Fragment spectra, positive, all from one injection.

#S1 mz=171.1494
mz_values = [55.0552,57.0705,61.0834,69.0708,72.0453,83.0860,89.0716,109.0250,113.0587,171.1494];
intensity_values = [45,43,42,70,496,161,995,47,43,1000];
label = ["C4H7+","C4H9+","","C5H9+","C3H6NO+ (loss of C6H13N)","C6H11+ (loss of C3H8N2O)","C3H9N2O+ (loss of C6H10)","","","precursor"]
Call: Ion C9H19N2O+, likely [M+H]+ of C9H18N2O; structure open. Estimated probability 0.89. Eluted at 17.4 min.
Ranked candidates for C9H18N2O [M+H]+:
  0.28 3-Cyclohexyl-1,1-dimethylurea, CN(C)C(=O)NC1CCCCC1
  0.72 none of these

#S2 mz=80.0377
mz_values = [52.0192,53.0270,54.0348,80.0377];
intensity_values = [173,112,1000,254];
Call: Neutral losses: HCN to 53.0270. Small ions: 52.0192 C3H2N+. No confident formula. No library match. Eluted at 17.4 min.

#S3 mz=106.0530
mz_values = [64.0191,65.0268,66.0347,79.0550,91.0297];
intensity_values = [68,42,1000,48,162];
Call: Small ions: 66.0347 C4H4N+, 64.0191 C4H2N+. No confident formula. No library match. Eluted at 17.4 min.

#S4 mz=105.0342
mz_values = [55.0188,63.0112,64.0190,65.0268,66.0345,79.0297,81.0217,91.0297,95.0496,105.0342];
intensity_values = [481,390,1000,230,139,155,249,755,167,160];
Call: Small ions: 64.0190 C4H2N+. No confident formula. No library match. Eluted at 17.4 min.

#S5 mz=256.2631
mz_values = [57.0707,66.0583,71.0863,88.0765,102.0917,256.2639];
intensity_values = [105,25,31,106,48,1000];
label = ["C4H9+","","C5H11+","C4H10NO+","C5H12NO+","precursor"]
Call: Tentatively 4-Dodecylmorpholine, CCCCCCCCCCCCN1CCOCC1 or a related isomer (C16H33NO, [M+H]+). Estimated probability 0.58. Eluted at 17.4 min.
Ranked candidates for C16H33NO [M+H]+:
  0.58 4-Dodecylmorpholine, CCCCCCCCCCCCN1CCOCC1
  0.14 Palmitamide, CCCCCCCCCCCCCCCC(N)=O
  0.06 4-(4-ethyldecyl)morpholine, CCCCCCC(CC)CCCN1CCOCC1
  0.22 none of these

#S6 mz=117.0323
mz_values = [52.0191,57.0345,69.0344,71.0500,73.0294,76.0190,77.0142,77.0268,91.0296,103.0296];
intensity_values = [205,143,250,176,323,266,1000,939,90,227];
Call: Small ions: 73.0294 C3H5O2+, 69.0344 C4H5O+, 52.0191 C3H2N+. No confident formula. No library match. Eluted at 17.4 min.

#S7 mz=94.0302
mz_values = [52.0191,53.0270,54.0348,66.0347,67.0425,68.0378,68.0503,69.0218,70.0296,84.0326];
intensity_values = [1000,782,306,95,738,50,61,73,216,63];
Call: Neutral losses: C2H2O to 52.0191. Small ions: 66.0347 C4H4N+, 54.0348 C3H4N+, 52.0191 C3H2N+. No confident formula. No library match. Eluted at 17.4 min.

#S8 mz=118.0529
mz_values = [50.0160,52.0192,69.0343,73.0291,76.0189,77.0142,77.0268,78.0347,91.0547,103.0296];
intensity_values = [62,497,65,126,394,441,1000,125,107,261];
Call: Small ions: 78.0347 C5H4N+, 52.0192 C3H2N+. No confident formula. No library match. Eluted at 17.4 min.

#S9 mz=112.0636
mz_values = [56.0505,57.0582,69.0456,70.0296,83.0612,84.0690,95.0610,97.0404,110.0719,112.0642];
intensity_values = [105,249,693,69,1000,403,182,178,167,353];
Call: Neutral losses: CO to 84.0690. Small ions: 97.0404 C4H5N2O+, 95.0610 C5H7N2+, 83.0612 C4H7N2+, 70.0296 C3H4NO+, 69.0456 C3H5N2+, 56.0505 C3H6N+. No confident formula. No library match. Eluted at 17.4 min.

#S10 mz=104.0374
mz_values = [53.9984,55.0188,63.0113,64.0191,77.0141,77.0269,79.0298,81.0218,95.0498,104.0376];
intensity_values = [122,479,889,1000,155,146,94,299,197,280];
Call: Neutral losses: HCN to 77.0269. Small ions: 64.0191 C4H2N+. No confident formula. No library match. Eluted at 17.4 min.

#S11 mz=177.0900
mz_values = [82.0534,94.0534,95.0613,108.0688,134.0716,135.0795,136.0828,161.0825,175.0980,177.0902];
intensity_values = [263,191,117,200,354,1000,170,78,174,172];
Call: Neutral losses: C2H2O to 135.0795. No confident formula. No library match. Eluted at 17.5 min.

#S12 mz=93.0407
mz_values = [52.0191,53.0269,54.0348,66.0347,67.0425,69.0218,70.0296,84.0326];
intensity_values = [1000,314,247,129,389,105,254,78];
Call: No confident formula. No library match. Eluted at 17.3 min.

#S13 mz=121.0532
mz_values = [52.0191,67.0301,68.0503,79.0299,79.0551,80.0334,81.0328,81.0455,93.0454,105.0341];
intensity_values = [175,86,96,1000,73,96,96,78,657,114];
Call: Small ions: 79.0551 C6H7+, 68.0503 C4H6N+, 67.0301 C3H3N2+, 52.0191 C3H2N+. No confident formula. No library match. Eluted at 17.4 min.

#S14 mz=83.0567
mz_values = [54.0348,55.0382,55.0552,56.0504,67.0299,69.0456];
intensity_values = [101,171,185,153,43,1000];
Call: No confident formula. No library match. Eluted at 17.5 min.

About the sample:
Source: Equus caballus
Health: equine metabolic syndrome (EMS treated group)
Method: dd-MS2 acquisition
Material: blood plasma
Data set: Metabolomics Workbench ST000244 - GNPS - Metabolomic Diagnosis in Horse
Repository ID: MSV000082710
